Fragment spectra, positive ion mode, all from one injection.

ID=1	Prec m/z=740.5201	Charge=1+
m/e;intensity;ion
306.278;100;C20H36NO+
337.273;24;C21H37O3+
599.502;18;C39H67O4+
81.070;13;C6H9+
307.282;12;
95.085;11;C7H11+
67.054;10;C5H7+
69.070;5;C5H9+
109.101;5;C8H13+
600.505;4;
123.116;4;
93.070;3;
83.085;3;
338.277;3;
97.101;3;
121.101;3;
107.085;3;
55.054;3;
263.236;2;
133.101;2;
79.054;2;
119.085;2;
91.054;2;
135.117;2;
137.132;2;
161.132;2;
105.070;2;
149.132;1;
Call: C41H75NO8P+; most likely C41H74NO8P as [M+H]+. No structure assigned. Class: Glycerophospholipids. It comes off at 6.6 min.
Possible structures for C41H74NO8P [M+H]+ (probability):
LNAPE 18:2/N-18:2, CCCCCC=CCC=CCCCCCCCC(=O)NCCOP(=O)(O)OCC(O)COC(=O)CCCCCCCC=CCC=CCCCCC (30%)
none of these (70%)

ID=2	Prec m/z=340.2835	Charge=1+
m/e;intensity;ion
62.060;100;C2H8NO+
322.273;98;C20H36NO2+ (H2O lost)
340.284;85;C20H38NO3+ (precursor)
81.070;39;C6H9+
95.085;31;C7H11+
67.054;25;C5H7+
298.273;24;C18H36NO2+ (C2H2O lost)
83.085;20;C6H11+
109.101;20;C8H13+
69.070;20;C5H9+
71.085;19;C5H11+
99.080;18;C6H11O+
93.070;17;C7H9+
147.117;16;C11H15+
121.101;15;
123.117;14;C9H15+
107.085;12;C8H11+
60.045;11;C2H6NO+
97.101;11;C7H13+
269.189;10;
277.216;10;C18H29O2+ (C2H9NO lost)
119.086;9;C9H11+
161.132;9;C12H17+
294.160;9;
133.101;8;C10H13+
105.070;8;C8H9+
163.148;8;C12H19+
280.263;8;C18H34NO+ (C2H4O2 lost)
Call: C20H38NO3+; most likely C20H37NO3 as [M+H]+. No structure assigned. It comes off at 6.1 min.

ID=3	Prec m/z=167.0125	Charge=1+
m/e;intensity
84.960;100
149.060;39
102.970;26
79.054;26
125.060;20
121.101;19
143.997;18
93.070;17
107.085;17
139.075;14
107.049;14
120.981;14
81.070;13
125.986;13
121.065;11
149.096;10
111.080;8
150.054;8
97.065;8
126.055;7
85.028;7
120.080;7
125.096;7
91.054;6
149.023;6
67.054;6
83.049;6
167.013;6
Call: Reads as inorganic or metal-containing ion. This scan alone may not settle the call. It comes off at 7.0 min.

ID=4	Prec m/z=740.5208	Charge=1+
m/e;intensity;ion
306.278;100;C20H36NO+
337.273;24;C21H37O3+
599.502;19;C39H67O4+
81.070;14;C6H9+
307.282;13;
95.085;12;C7H11+
67.054;10;C5H7+
109.101;6;C8H13+
69.070;6;C5H9+
600.505;5;
83.085;4;C6H11+
93.070;4;
123.117;3;
338.276;3;
121.101;3;
79.054;3;
55.054;3;
107.085;3;
97.101;3;
133.101;2;
135.117;2;
263.237;2;
91.054;2;
119.085;2;
137.132;2;
105.070;2;
147.116;2;
98.060;1;
Call: C41H75NO8P+; most likely C41H74NO8P as [M+H]+. No structure assigned. It comes off at 6.8 min.
Possible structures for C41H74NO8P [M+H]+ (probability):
LNAPE 18:2/N-18:2, CCCCCC=CCC=CCCCCCCCC(=O)NCCOP(=O)(O)OCC(O)COC(=O)CCCCCCCC=CCC=CCCCCC (30%)
none of these (70%)

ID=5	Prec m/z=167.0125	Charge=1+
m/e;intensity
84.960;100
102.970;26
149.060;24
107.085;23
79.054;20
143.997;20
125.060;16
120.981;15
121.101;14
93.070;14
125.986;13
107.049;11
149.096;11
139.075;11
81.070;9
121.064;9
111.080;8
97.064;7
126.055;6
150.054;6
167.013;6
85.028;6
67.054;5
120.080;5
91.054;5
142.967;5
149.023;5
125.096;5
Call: Probably not a sample metabolite as such: calcium adduct ion, CaC5H7N2O2+. It comes off at 6.6 min.

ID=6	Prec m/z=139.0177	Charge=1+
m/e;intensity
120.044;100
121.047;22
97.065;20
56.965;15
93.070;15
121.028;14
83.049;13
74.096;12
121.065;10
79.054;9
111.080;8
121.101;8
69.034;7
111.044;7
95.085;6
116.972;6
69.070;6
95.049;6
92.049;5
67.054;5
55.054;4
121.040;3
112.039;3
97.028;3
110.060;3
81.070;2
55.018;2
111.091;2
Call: Probably not a sample metabolite as such: calcium adduct ion, CaC4H7N2O+. This scan alone may not settle the call. It comes off at 6.5 min.

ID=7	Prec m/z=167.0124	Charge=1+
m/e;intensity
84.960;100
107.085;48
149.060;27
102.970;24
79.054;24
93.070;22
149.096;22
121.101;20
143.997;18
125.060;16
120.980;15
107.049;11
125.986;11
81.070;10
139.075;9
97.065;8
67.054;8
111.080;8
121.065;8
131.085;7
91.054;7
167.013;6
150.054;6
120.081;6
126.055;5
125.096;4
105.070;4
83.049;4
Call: Probably not a sample metabolite as such: calcium adduct ion, CaC5H7N2O2+. This scan alone may not settle the call. It comes off at 6.2 min.

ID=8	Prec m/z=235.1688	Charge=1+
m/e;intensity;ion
235.169;100;C15H23O2+ (precursor)
179.106;20;C11H15O2+ (C4H8 lost)
57.070;13;C4H9+
180.110;1;
123.044;1;C7H7O2+
217.085;1;
191.070;1;
Call: [M+H]+ of C15H22O2, probably 3,5-Ditert-butyl-4-hydroxybenzaldehyde, CC(C)(C)c1cc(C=O)cc(C(C)(C)C)c1O. It comes off at 6.5 min.
Possible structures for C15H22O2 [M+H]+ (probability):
3,5-Ditert-butyl-4-hydroxybenzaldehyde, CC(C)(C)c1cc(C=O)cc(C(C)(C)C)c1O (88%)
3,5-Di-tert-butylsalicylaldehyde, CC(C)(C)c1cc(C=O)c(O)c(C(C)(C)C)c1 (6%)
none of these (6%)

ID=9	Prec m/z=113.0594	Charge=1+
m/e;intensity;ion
113.059;100;C6H9O2+ (precursor)
69.033;65;C4H5O+ (C2H4O lost)
96.080;5;
79.054;5;
70.029;4;
69.070;3;C5H9+ (CO2 lost)
67.054;2;
68.049;2;
96.008;2;
71.049;2;
97.065;2;
70.037;2;
70.065;2;
95.049;1;
53.002;1;
72.081;1;
86.060;1;
85.064;1;
55.054;1;
95.085;1;
Call: Tentatively (Hydroxyethyl)methacrylate, C=C(C)C(=O)OCCO (C6H10O3, [M+H-H2O]+). It comes off at 6.8 min.
Possible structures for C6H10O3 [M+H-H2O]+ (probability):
(Hydroxyethyl)methacrylate, C=C(C)C(=O)OCCO (67%)
none of these (33%)

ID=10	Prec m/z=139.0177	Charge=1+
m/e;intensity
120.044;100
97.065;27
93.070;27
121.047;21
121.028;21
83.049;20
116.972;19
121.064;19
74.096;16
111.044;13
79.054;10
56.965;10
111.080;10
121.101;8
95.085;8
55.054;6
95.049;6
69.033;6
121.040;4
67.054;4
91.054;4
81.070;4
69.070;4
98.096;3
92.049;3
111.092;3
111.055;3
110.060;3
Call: Probably not a sample metabolite as such: calcium adduct ion, CaC4H7N2O+. This scan alone may not settle the call. It comes off at 6.9 min.

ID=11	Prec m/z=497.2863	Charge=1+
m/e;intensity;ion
497.285;100;C28H42NaO6+ (precursor)
371.218;31;C21H32NaO4+
156.138;10;
353.207;7;C21H30NaO3+
325.213;6;C20H30NaO2+
372.221;4;
229.083;2;C12H14NaO3+
184.073;1;
354.210;1;
326.215;1;
104.107;1;
326.303;1;
314.135;1;
170.153;1;
Call: C28H42NaO6+; most likely C28H42O6 as [M+Na]+. No structure assigned. It comes off at 6.9 min.

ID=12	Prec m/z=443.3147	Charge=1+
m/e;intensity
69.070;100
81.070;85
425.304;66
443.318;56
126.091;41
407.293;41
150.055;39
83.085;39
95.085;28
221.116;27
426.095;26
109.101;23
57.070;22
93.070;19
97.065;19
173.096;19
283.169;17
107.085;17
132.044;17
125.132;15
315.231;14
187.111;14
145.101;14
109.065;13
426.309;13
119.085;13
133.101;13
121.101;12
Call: Neutral losses: H2O to 425.304, 2 H2O to 407.293. By mass alone: 145.101 C11H13+, 133.101 C10H13+, 126.091 C7H12NO+, 125.132 C9H17+, 119.085 C9H11+, 109.101 C8H13+, 109.065 C7H9O+, 107.085 C8H11+, 97.065 C6H9O+, 95.085 C7H11+, 93.070 C7H9+, 83.085 C6H11+, 81.070 C6H9+, 69.070 C5H9+, 57.070 C4H9+. No formula scored well. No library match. It comes off at 7.0 min.

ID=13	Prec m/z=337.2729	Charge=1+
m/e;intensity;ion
337.273;100;C21H37O3+ (precursor)
81.070;53;C6H9+
95.085;46;C7H11+
67.054;40;C5H7+
69.070;31;C5H9+
109.101;22;C8H13+
240.966;22;
83.085;20;C6H11+
55.054;18;C4H7+
93.070;15;C7H9+
107.085;14;C8H11+
57.034;14;C3H5O+
121.101;13;
97.101;13;C7H13+
123.116;12;C9H15+
133.101;10;C10H13+
79.054;9;C6H7+
119.085;9;C9H11+
135.116;9;C10H15+
147.117;8;C11H15+
226.951;8;
57.070;7;C4H9+
91.054;7;C7H7+
105.070;7;C8H9+
161.132;6;C12H17+
149.132;6;C11H17+
163.148;5;C12H19+
281.993;5;
Call: Tentatively the lipid MG 18:2 (C21H38O4, [M+H-H2O]+). It comes off at 6.2 min.

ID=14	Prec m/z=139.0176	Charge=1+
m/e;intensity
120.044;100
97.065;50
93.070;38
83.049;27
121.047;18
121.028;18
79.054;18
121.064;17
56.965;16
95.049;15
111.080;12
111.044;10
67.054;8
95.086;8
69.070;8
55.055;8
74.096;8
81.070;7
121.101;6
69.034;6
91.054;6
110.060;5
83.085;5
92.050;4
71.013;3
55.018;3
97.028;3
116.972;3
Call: Probably not a sample metabolite as such: calcium adduct ion, CaC4H7N2O+. This scan alone may not settle the call. It comes off at 6.1 min.

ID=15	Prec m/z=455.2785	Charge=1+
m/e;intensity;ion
455.276;100;C28H39O5+ (precursor)
69.070;69;C5H9+
150.055;65;
233.080;50;C13H13O4+
83.085;44;C6H11+
107.085;40;C8H11+
163.148;38;C12H19+
121.101;34;
81.070;33;C6H9+
95.085;32;C7H11+
437.263;30;
109.101;28;C8H13+
132.044;26;
93.070;26;C7H9+
123.117;24;C9H15+
89.060;24;
272.164;23;
57.070;21;C4H9+
147.117;21;C11H15+
409.272;20;C27H37O3+ (CH2O2 lost)
177.091;18;C11H13O2+
71.085;17;C5H11+
97.065;17;C6H9O+
385.201;17;C23H29O5+ (C5H10 lost)
331.153;17;C19H23O5+
119.085;17;C9H11+
135.117;16;C10H15+
213.127;16;C15H17O+
Call: Ion formula probably C28H39O5+. It comes off at 6.9 min.

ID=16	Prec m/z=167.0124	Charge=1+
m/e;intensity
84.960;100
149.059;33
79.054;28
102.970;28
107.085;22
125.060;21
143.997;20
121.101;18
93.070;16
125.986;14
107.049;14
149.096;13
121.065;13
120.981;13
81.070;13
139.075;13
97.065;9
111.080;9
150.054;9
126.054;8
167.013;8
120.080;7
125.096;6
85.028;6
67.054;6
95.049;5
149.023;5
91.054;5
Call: Probably not a sample metabolite as such: calcium adduct ion, CaC5H7N2O2+. It comes off at 6.8 min.

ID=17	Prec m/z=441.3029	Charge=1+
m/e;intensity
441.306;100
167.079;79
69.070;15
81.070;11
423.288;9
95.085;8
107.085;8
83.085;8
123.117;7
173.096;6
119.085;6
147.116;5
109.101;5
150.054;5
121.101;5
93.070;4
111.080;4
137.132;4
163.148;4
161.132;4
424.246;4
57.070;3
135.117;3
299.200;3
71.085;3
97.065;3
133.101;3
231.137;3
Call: By mass alone: 147.116 C11H15+, 123.117 C9H15+, 119.085 C9H11+, 111.080 C7H11O+, 109.101 C8H13+, 107.085 C8H11+, 95.085 C7H11+, 93.070 C7H9+, 83.085 C6H11+, 81.070 C6H9+, 69.070 C5H9+. No formula scored well. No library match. It comes off at 6.9 min.

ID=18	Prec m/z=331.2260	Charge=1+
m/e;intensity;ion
74.060;100;
331.226;67;C21H31O3+ (precursor)
109.101;57;C8H13+
313.215;45;C21H29O2+ (H2O lost)
295.205;26;C21H27O+ (2 H2O lost)
191.179;25;C14H23+
95.085;24;C7H11+
141.054;24;C7H9O3+
95.049;22;C6H7O+
123.044;21;C7H7O2+
81.070;19;C6H9+
189.163;18;C14H21+
57.070;18;C4H9+
135.116;18;C10H15+
71.085;17;C5H11+
110.104;15;
107.085;14;C8H11+
60.045;14;
121.101;14;
313.270;12;
67.054;12;C5H7+
69.070;11;C5H9+
83.085;10;C6H11+
149.132;9;C11H17+
123.116;9;C9H15+
119.085;9;C9H11+
147.116;9;C11H15+
85.101;9;C6H13+
Call: Ion formula C21H31O3+; adduct and structure open. It comes off at 6.3 min.

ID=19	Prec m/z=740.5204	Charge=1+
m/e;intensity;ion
306.278;100;C20H36NO+
337.273;25;C21H37O3+
599.501;20;C39H67O4+
81.070;14;C6H9+
307.282;13;
95.085;12;C7H11+
67.054;10;C5H7+
600.505;6;
69.070;6;C5H9+
109.101;5;C8H13+
83.085;4;C6H11+
123.116;4;
93.070;4;
338.276;3;
121.101;3;
107.085;3;
55.054;3;
97.101;2;
79.054;2;
263.236;2;
133.101;2;
135.116;2;
91.054;2;
147.116;2;
161.132;2;
119.085;2;
105.070;2;
137.132;1;
Call: C41H75NO8P+; most likely C41H74NO8P as [M+H]+. No structure assigned. It comes off at 6.9 min.
Possible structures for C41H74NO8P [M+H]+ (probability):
LNAPE 18:2/N-18:2, CCCCCC=CCC=CCCCCCCCC(=O)NCCOP(=O)(O)OCC(O)COC(=O)CCCCCCCC=CCC=CCCCCC (30%)
none of these (70%)

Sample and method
Organism or sample type: Alternaria
Acquired on: Q Exactive
Sample: material: fungal culture extract; time: 3 weeks; method: C18 reverse phase, positive ESI, Q Exactive; extract: ethyl acetate
Data set: Chemical and Genetic Fungal Diversity
Accession: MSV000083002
